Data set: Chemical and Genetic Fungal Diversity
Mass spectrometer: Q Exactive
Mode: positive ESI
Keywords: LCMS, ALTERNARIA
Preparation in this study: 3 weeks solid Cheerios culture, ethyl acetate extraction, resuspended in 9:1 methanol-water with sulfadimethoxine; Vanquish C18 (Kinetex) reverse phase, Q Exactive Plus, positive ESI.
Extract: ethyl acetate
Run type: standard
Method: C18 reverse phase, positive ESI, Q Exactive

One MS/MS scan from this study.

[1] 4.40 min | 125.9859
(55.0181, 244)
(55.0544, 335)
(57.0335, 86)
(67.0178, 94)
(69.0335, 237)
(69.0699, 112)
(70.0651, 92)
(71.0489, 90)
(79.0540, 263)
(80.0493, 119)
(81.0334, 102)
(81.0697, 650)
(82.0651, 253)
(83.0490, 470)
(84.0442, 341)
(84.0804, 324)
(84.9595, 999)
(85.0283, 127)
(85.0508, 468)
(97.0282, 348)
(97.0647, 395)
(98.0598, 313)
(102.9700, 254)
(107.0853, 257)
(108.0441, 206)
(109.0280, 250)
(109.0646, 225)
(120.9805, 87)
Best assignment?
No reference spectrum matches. No formula scored well.
